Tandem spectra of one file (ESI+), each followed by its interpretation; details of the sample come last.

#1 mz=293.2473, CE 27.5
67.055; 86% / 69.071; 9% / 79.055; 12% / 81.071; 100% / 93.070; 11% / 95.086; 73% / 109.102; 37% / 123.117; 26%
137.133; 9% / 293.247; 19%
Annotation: A weak lead: FA 18:3 methyl ester, C19H32O2, [M+H]+. Estimated probability 0.59.
Peaks:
- 67.055 C5H7+
- 69.071 C5H9+
- 79.055 C6H7+
- 81.071 C6H9+
- 93.070 C7H9+
- 95.086 C7H11+
- 109.102 C8H13+
- 123.117 C9H15+
- 137.133 C10H17+
- 293.247 C19H33O2+ precursor

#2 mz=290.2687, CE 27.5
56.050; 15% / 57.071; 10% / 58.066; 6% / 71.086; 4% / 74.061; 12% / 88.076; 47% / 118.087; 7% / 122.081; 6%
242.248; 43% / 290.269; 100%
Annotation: Ion C16H36NO3+, likely [M+H]+ of C16H35NO3; structure open. Likely class: Organonitrogen compounds. Estimated probability 0.89.
Peaks:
- 56.050 C3H6N+
- 57.071 C4H9+
- 58.066 C3H8N+
- 71.086 C5H11+
- 74.061 C3H8NO+
- 88.076 C4H10NO+
- 118.087 C5H12NO2+
- 122.081 C4H12NO3+
- 242.248 C15H32NO+ (loss of CH4O2)
- 290.269 C16H36NO3+ precursor
Candidates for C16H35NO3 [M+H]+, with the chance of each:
- N,N-bis(2-hydroxyethyl)dodecan-1-amine oxide, CCCCCCCCCCCC[N+]([O-])(CCO)CCO, p=49%
- not listed, p=51%

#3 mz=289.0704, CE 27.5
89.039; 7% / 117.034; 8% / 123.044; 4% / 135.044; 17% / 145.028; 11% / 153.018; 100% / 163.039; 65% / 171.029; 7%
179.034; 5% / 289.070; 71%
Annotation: Likely Eriodictyol, O=C1CC(c2ccc(O)c(O)c2)Oc2cc(O)cc(O)c21 or a close isomer (C15H12O6, [M+H]+). Likely class: Linear 1,3-diarylpropanoids. Estimated probability 0.87.
Peaks:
- 89.039 C7H5+
- 117.034 C8H5O+
- 123.044 C7H7O2+
- 135.044 C8H7O2+
- 145.028 C9H5O2+
- 153.018 C7H5O4+
- 163.039 C9H7O3+
- 171.029 C7H7O5+
- 179.034 C9H7O4+
- 289.070 C15H13O6+ precursor
Candidates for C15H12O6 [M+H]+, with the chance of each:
- Eriodictyol, O=C1CC(c2ccc(O)c(O)c2)Oc2cc(O)cc(O)c21, p=46%
- 2',3,4,4',6'-pentahydroxychalcone, O=C(C=Cc1ccc(O)c(O)c1)c1c(O)cc(O)cc1O, p=22%
- not listed, p=32%

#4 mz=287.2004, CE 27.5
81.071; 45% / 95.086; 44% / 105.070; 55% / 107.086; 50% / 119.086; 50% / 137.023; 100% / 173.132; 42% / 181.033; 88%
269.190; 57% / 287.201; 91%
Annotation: Ion formula C19H27O2+; adduct and structure open. Estimated probability 0.99.
Peaks:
- 81.071 C6H9+
- 95.086 C7H11+
- 105.070 C8H9+
- 107.086 C8H11+
- 119.086 C9H11+
- 173.132 C13H17+
- 269.190 C19H25O+ (loss of H2O)
- 287.201 C19H27O2+ precursor

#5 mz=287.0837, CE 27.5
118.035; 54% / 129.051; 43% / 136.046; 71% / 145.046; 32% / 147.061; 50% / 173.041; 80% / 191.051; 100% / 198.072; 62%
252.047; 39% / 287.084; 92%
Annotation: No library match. Formula: undetermined. Precursor loses H2O + NH3 to 252.047.

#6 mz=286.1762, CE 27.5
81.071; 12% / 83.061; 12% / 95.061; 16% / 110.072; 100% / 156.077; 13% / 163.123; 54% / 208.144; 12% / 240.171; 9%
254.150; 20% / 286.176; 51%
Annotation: Ion C13H24N3O4+, likely [M+H]+ of C13H23N3O4; structure open. Likely class: Carboxylic acids and derivatives. Estimated probability 0.80.
Peaks:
- 81.071 C6H9+
- 83.061 C4H7N2+
- 95.061 C5H7N2+
- 110.072 C5H8N3+
- 156.077 C6H10N3O2+
- 163.123 C10H15N2+
- 208.144 C11H18N3O+ (loss of C2H6O3)
- 240.171 C12H22N3O2+ (loss of CH2O2)
- 254.150 C12H20N3O3+ (loss of CH4O)
- 286.176 C13H24N3O4+ precursor

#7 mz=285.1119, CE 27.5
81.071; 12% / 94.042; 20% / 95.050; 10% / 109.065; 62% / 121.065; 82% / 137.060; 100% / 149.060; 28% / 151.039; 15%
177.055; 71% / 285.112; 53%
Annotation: [M+H]+ of C17H16O4; a weak lead is COc1ccc(C2COc3cc(OC)ccc3C2=O)cc1 or something close to it. Likely class: Isoflavonoids. Estimated probability 0.50.
Peaks:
- 81.071 C6H9+
- 94.042 C6H6O+•
- 95.050 C6H7O+
- 109.065 C7H9O+
- 121.065 C8H9O+
- 137.060 C8H9O2+
- 149.060 C9H9O2+
- 151.039 C8H7O3+
- 177.055 C10H9O3+
- 285.112 C17H17O4+ precursor
Candidates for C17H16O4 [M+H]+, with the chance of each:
- COc1ccc(C2COc3cc(OC)ccc3C2=O)cc1, p=18%
- not listed, p=82%

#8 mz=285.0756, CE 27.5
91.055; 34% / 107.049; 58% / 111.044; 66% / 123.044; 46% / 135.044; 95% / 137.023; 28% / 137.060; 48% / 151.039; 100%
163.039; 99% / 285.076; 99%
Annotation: Tentatively inermin, Oc1ccc2c(c1)OCC1c3cc4c(cc3OC21)OCO4 (C16H12O5, [M+H]+). Estimated probability 0.63.
Peaks:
- 91.055 C7H7+
- 107.049 C7H7O+
- 111.044 C6H7O2+
- 123.044 C7H7O2+
- 135.044 C8H7O2+
- 137.023 C7H5O3+
- 137.060 C8H9O2+
- 151.039 C8H7O3+
- 163.039 C9H7O3+
- 285.076 C16H13O5+ precursor
Candidates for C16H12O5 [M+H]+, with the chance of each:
- inermin, Oc1ccc2c(c1)OCC1c3cc4c(cc3OC21)OCO4, p=63%
- Oc1ccc2c(c1)OCC1c3ccc4c(c3OC21)OCO4, p=5%
- Oc1ccc2c(c1)OCC1c3c(ccc4c3OCO4)OC21, p=5%
- Oc1ccc2c(c1)C1Oc3cc4c(cc3C1CO2)OCO4, p=5%
- not listed, p=22%

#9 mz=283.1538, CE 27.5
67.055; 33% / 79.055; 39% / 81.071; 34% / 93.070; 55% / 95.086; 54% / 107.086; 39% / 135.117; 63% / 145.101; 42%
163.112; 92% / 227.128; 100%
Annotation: Ion C15H23O5+, likely [M+H]+ of C15H22O5; structure open. Estimated probability 0.81.
Peaks:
- 67.055 C5H7+
- 79.055 C6H7+
- 81.071 C6H9+
- 93.070 C7H9+
- 95.086 C7H11+
- 107.086 C8H11+
- 135.117 C10H15+
- 145.101 C11H13+
- 163.112 C11H15O+
- 227.128 C12H19O4+ (loss of C3H4O)

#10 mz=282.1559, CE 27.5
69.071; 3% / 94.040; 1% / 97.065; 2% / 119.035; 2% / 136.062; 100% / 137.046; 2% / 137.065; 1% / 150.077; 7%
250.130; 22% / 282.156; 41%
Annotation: Ion C12H20N5O3+, likely [M+H]+ of C12H19N5O3; structure open. Estimated probability 0.71.
Peaks:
- 136.062 C5H6N5+
- 150.077 C6H8N5+
- 250.130 C11H16N5O2+ (loss of CH4O)
- 282.156 C12H20N5O3+ precursor

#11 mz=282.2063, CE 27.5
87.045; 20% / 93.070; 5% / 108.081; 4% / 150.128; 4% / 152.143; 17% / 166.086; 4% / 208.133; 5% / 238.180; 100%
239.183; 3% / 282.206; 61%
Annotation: Ion formula probably C16H28NO3+. Estimated probability 0.79.
Peaks:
- 87.045 C4H7O2+
- 93.070 C7H9+
- 150.128 C10H16N+
- 152.143 C10H18N+
- 166.086 C9H12NO2+
- 208.133 C12H18NO2+ (loss of C4H10O)
- 238.180 C14H24NO2+ (loss of C2H4O)
- 282.206 C16H28NO3+ precursor

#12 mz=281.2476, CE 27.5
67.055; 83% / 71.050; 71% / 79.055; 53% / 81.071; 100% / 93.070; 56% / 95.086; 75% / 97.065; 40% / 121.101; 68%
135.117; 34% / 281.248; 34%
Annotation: Ion formula C18H33O2+; adduct and structure open. Likely class: Fatty Acyls. Estimated probability 1.00.
Peaks:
- 67.055 C5H7+
- 71.050 C4H7O+
- 79.055 C6H7+
- 81.071 C6H9+
- 93.070 C7H9+
- 95.086 C7H11+
- 97.065 C6H9O+
- 121.101 C9H13+
- 135.117 C10H15+
- 281.248 C18H33O2+ precursor

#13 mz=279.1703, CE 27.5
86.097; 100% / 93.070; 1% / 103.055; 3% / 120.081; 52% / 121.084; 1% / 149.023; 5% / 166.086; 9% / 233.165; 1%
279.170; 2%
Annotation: [M+H]+ of C15H22N2O3; a weak lead is H-Leu-Phe-OH, CC(C)CC(N)C(=O)NC(Cc1ccccc1)C(=O)O or something close to it. Likely class: Carboxylic acids and derivatives. Estimated probability 0.53.
Peaks:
- 86.097 C5H12N+
- 120.081 C8H10N+
- 149.023 C8H5O3+
- 166.086 C9H12NO2+
- 279.170 C15H23N2O3+ precursor
Candidates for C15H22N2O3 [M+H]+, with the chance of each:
- H-Leu-Phe-OH, CC(C)CC(N)C(=O)NC(Cc1ccccc1)C(=O)O, p=53%
- H-Ile-Phe, CCC(C)C(N)C(=O)NC(Cc1ccccc1)C(=O)O, p=6%
- not listed, p=41%

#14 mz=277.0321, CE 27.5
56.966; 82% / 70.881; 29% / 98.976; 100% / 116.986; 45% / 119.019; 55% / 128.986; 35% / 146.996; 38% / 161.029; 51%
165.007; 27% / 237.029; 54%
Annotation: Reads as calcium adduct ion (CaC5H14N2O7Na+). Estimated probability 0.62.

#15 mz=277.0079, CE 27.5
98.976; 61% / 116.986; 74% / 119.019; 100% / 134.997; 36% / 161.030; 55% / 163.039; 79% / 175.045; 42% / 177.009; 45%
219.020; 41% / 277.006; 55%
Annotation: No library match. Formula: undetermined.

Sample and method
Source given for the study: Sesbania cannabina
Instrument: Q Exactive
Title: Reference metabolome of Sesbania cannabina, several tissues, redundant spectra removed
